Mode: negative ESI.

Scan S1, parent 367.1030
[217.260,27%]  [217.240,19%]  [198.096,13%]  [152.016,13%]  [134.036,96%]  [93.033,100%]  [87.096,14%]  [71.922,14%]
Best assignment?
Tentative composition C17H19O9-. Much of the strong signal is not assigned to this ion.

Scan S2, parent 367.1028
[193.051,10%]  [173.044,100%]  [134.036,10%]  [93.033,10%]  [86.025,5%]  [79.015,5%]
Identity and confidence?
[M-H]- of C17H20O9; best candidate, uncertain: 4-Feruloylquinic acid, COc1cc(C=CC(=O)OC2C(O)CC(O)(C(=O)O)CC2O)ccc1O.

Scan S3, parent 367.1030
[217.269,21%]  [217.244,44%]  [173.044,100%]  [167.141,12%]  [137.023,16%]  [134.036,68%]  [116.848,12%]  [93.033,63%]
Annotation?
Composition C17H19O9-; not identified further.

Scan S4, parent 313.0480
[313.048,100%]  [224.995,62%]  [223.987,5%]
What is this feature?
C14H14ClO6-; most likely C14H15ClO6 as [M-H]-. No structure assigned. This scan alone may not settle the call.
Candidates for C14H15ClO6 [M-H]-, with the chance of each: CC(O)CC(O)Cc1cc2c(Cl)c(O)cc(O)c2c(=O)o1 (0.31) | CC(O)CC(O)Cc1cc2cc(O)c(Cl)c(O)c2c(=O)o1 (in silico) (0.08) | other (0.61)
Peak formulas, by exact mass: 313.048: C14H14ClO6- precursor | 224.995: C10H6ClO4- loss of C4H8O2

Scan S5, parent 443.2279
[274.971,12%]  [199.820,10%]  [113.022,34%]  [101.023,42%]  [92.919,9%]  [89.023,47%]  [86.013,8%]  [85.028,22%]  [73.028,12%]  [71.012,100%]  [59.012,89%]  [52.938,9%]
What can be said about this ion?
Tentative composition C22H35O9-.

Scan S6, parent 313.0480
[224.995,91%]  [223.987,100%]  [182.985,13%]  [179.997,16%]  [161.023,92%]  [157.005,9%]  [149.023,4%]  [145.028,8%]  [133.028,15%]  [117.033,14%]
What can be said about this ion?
Tentatively CC(O)CC(O)Cc1cc2c(Cl)c(O)cc(O)c2c(=O)o1 or a related isomer (C14H15ClO6, [M-H]-).
Candidates for C14H15ClO6 [M-H]-, with the chance of each: CC(O)CC(O)Cc1cc2c(Cl)c(O)cc(O)c2c(=O)o1 (0.35) | CC(O)CC(O)Cc1cc2cc(O)c(Cl)c(O)c2c(=O)o1 (in silico) (0.09) | other (0.56)
Peak formulas, by exact mass: 224.995: C10H6ClO4- loss of C4H8O2 | 223.987: C10H5ClO4-• | 182.985: C8H4ClO3-

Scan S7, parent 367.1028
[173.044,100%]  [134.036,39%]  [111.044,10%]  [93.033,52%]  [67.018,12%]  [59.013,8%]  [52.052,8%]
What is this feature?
[M-H]- of C17H20O9; best candidate, uncertain: 4-Feruloylquinic acid, COc1cc(C=CC(=O)OC2C(O)CC(O)(C(=O)O)CC2O)ccc1O. Much of the strong signal is not assigned to this ion.

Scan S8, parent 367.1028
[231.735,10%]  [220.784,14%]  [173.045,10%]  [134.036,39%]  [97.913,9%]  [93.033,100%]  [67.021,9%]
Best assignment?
Composition C17H19O9-; not identified further.

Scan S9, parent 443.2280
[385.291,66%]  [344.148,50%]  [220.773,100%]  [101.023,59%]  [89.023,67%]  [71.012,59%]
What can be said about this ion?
Tentative composition C22H35O9-. This scan alone may not settle the call. Much of the strong signal is not assigned to this ion.

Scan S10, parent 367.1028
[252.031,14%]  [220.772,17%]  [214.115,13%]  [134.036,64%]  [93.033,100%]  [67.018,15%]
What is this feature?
Composition C17H19O9-; not identified further.

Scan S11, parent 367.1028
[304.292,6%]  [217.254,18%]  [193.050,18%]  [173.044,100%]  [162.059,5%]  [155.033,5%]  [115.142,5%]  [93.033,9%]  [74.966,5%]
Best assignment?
[M-H]- of C17H20O9; best candidate, uncertain: 4-Feruloylquinic acid, COc1cc(C=CC(=O)OC2C(O)CC(O)(C(=O)O)CC2O)ccc1O.

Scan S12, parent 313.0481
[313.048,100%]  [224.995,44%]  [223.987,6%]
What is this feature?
C14H14ClO6-; most likely C14H15ClO6 as [M-H]-. No structure assigned. This scan alone may not settle the call.
Candidates for C14H15ClO6 [M-H]-, with the chance of each: CC(O)CC(O)Cc1cc2c(Cl)c(O)cc(O)c2c(=O)o1 (0.31) | CC(O)CC(O)Cc1cc2cc(O)c(Cl)c(O)c2c(=O)o1 (in silico) (0.08) | other (0.61)
Peak formulas, by exact mass: 313.048: C14H14ClO6- precursor | 224.995: C10H6ClO4- loss of C4H8O2

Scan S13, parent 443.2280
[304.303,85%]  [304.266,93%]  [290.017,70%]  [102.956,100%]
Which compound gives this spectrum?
Tentative composition C22H35O9-. This scan alone may not settle the call. Much of the strong signal is not assigned to this ion.

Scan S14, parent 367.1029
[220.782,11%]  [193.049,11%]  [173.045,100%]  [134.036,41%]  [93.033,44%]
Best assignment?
[M-H]- of C17H20O9; best candidate, uncertain: 4-Feruloylquinic acid, COc1cc(C=CC(=O)OC2C(O)CC(O)(C(=O)O)CC2O)ccc1O.

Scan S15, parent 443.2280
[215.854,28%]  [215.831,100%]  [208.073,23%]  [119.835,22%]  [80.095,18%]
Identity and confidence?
Tentative composition C22H35O9-. This scan alone may not settle the call. Much of the strong signal is not assigned to this ion.

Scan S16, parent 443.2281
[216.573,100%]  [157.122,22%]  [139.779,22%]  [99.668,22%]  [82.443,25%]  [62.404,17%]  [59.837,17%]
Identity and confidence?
Tentative composition C22H35O9-. This scan alone may not settle the call. Much of the strong signal is not assigned to this ion.

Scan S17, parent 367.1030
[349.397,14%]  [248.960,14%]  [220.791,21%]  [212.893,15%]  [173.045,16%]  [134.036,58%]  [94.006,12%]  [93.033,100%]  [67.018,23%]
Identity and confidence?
Composition C17H19O9-; not identified further.

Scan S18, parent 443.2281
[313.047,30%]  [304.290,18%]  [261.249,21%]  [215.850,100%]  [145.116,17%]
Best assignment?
Tentative composition C22H35O9-. This scan alone may not settle the call. Much of the strong signal is not assigned to this ion.

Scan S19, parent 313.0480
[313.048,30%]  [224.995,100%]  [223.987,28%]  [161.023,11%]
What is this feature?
C14H14ClO6-; most likely C14H15ClO6 as [M-H]-. No structure assigned.
